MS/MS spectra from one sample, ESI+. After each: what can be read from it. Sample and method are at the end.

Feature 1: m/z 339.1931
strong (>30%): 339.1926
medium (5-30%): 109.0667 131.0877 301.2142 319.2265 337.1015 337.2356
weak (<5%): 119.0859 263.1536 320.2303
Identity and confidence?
Ion formula probably C20H28NaO3+. A better scan would help confirm this. Elutes at 308 s.

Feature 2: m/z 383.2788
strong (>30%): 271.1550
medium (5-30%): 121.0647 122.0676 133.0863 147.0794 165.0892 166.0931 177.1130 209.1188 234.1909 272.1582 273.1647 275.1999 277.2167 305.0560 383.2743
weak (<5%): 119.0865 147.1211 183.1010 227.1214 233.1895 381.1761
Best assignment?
Peaks explained: 277.2167 C18H29O2+, 271.1550 C14H23O5+, 147.0794 C10H11O+, 121.0647 C8H9O+. [M+H]+ of C22H38O5, probably Triton X-45(n=4), CC(C)(C)CC(C)(C)c1ccc(OCCOCCOCCOCCO)cc1. Elutes at 333 s.
Possible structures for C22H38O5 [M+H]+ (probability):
  Triton X-45(n=4), CC(C)(C)CC(C)(C)c1ccc(OCCOCCOCCOCCO)cc1 (0.70)
  other (0.30)

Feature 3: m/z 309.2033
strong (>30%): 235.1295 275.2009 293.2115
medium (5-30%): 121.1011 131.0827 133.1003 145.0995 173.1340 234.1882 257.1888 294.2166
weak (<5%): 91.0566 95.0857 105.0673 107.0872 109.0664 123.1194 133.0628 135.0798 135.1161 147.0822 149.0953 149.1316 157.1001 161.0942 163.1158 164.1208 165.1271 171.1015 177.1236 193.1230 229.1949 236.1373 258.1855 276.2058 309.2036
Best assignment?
Ion formula C16H30NaO4+; adduct and structure open. A better scan would help confirm this. Elutes at 289 s.

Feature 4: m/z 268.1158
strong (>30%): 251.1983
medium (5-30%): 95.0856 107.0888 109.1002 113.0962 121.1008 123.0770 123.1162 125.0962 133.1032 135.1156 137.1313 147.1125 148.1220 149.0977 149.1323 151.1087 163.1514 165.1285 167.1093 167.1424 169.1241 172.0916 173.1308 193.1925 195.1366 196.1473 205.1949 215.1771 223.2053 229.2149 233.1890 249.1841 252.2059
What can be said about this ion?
Low-mass fragments fit 147.1125 C6H15N2O2+, 123.1162 C9H15+, 95.0856 C7H11+. No formula scored well. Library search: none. Elutes at 284 s.

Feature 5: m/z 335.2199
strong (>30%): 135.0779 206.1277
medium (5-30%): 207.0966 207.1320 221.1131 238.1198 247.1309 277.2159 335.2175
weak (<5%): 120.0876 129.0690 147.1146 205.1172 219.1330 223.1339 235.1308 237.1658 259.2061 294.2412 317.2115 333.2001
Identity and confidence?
Peaks explained: 277.2159 C18H29O2+, 247.1309 C13H20NaO3+, 235.1308 C12H20NaO3+, 223.1339 C13H19O3+, 135.0779 C7H12NaO+. Ion C18H32NaO4+, likely [M+Na]+ of C18H32O4; structure open. Elutes at 338 s.

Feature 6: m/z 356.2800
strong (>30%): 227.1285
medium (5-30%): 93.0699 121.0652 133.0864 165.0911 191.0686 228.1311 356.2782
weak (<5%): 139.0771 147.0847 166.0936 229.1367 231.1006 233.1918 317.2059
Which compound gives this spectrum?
Fragment formulas: 227.1285 C12H19O4+, 165.0911 C10H13O2+. [M+NH4]+ of C20H34O4; best candidate, uncertain: CC(C)(C)CC(C)(C)c1ccc(OCCOCCOCCO)cc1. Elutes at 334 s.
Possible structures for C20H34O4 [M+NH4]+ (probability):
  CC(C)(C)CC(C)(C)c1ccc(OCCOCCOCCO)cc1 (0.62)
  CCCCCC(C)(C)c1ccc(OCCOCCOCCO)cc1 (0.06)
  other (0.32)

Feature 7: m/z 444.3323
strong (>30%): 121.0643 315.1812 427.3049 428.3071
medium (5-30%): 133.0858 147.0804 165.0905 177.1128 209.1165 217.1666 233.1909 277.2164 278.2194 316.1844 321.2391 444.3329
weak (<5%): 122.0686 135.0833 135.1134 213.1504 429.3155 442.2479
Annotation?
Neutral losses: NH3 to 427.3049. Fragment formulas: 427.3049 C24H43O6+, 315.1812 C16H27O6+, 121.0643 C8H9O+. [M+NH4]+ of C24H42O6, probably CC(C)(C)CC(C)(C)c1ccc(OCCOCCOCCOCCOCCO)cc1. Elutes at 332 s.
Possible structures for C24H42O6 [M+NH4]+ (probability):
  CC(C)(C)CC(C)(C)c1ccc(OCCOCCOCCOCCOCCO)cc1 (0.74)
  CCCCCC(C)(C)c1ccc(OCCOCCOCCOCCOCCO)cc1 (0.05)
  other (0.21)

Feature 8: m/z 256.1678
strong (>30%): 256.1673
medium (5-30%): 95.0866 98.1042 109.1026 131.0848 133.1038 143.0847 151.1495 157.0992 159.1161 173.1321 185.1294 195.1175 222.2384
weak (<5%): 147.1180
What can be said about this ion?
Ion C15H23NNaO+, likely [M+Na]+ of C15H23NO; structure open. This ion alone may not settle the call. Elutes at 270 s.

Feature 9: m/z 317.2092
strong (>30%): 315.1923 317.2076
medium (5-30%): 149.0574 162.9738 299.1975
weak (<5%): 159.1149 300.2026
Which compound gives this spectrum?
Neutral losses: H2O to 299.1975. Ion formula probably C20H29O3+. A better scan would help confirm this. Much of the strong signal is not assigned to this ion. Elutes at 284 s.

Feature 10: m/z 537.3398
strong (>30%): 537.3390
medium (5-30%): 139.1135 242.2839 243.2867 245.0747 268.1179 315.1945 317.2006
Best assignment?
Ion formula probably C28H50NaO8+. A better scan would help confirm this. Elutes at 328 s.

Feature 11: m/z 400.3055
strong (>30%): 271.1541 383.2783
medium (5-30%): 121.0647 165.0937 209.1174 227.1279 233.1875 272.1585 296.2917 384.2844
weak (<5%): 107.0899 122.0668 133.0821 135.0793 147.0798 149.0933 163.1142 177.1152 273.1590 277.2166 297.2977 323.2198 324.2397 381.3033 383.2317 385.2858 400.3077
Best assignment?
Neutral losses: NH3 to 383.2783. Fragments: 383.2783 C22H39O5+, 271.1541 C14H23O5+, 227.1279 C12H19O4+, 209.1174 C12H17O3+, 121.0647 C8H9O+. [M+NH4]+ of C22H38O5; best candidate, uncertain: Triton X-45(n=4), CC(C)(C)CC(C)(C)c1ccc(OCCOCCOCCOCCO)cc1. Elutes at 334 s.
Possible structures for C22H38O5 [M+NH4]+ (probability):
  Triton X-45(n=4), CC(C)(C)CC(C)(C)c1ccc(OCCOCCOCCOCCO)cc1 (0.66)
  CCCCCC(C)(C)c1ccc(OCCOCCOCCOCCO)cc1 (0.03)
  other (0.31)

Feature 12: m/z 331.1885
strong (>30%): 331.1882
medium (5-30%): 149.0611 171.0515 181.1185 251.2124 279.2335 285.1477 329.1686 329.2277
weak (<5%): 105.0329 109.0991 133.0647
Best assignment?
Neutral losses: C2H6O to 285.1477. Ion formula probably C18H28NaO4+. A better scan would help confirm this. Elutes at 262 s.

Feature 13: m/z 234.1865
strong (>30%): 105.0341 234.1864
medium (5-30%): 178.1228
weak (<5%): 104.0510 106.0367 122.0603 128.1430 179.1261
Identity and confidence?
Neutral losses: C4H8 to 178.1228. Fragments: 178.1228 C11H16NO+, 122.0603 C7H8NO+, 105.0341 C7H5O+. [M+H]+ of C15H23NO; best candidate, uncertain: N,N-dibutylbenzamide, CCCCN(CCCC)C(=O)c1ccccc1. Elutes at 270 s.
Possible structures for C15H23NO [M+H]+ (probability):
  N,N-dibutylbenzamide, CCCCN(CCCC)C(=O)c1ccccc1 (0.51)
  other (0.49)

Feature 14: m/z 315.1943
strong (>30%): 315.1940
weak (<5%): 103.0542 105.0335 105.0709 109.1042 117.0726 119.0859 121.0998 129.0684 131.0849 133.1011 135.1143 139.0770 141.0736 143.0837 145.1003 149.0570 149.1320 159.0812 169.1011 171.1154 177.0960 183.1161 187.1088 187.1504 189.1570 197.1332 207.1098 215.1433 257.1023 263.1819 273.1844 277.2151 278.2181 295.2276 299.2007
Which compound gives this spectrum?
Neutral losses: C2H2O to 273.1844. Assigned ions: 215.1433 C15H19O+, 169.1011 C13H13+, 145.1003 C11H13+, 133.1011 C10H13+, 131.0849 C10H11+, 105.0709 C8H9+. Ion formula probably C20H27O3+. Elutes at 336 s.

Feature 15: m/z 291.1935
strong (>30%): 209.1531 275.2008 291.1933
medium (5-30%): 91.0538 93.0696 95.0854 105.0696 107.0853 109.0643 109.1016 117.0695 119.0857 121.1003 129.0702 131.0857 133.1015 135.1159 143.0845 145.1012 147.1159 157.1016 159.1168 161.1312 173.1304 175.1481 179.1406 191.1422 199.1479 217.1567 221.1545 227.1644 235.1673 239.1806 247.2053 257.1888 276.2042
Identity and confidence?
Fragment formulas: 209.1531 C13H21O2+, 131.0857 C10H11+, 105.0696 C8H9+. Ion formula probably C16H28NaO3+. Elutes at 294 s.

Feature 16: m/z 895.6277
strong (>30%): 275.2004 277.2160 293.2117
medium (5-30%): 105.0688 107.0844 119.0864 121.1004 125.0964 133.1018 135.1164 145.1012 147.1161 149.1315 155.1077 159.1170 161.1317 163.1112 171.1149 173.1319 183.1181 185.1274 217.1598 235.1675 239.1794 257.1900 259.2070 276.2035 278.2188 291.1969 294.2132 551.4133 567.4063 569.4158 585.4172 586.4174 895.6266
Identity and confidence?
Low-mass fragments fit 173.1319 C13H17+, 147.1161 C11H15+, 133.1018 C10H13+. No formula scored well. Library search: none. Elutes at 299 s.

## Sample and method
Sample origin: Cyanobacteria
MS platform: maXis
Title: Cyanobacteria Plate 32 33 34
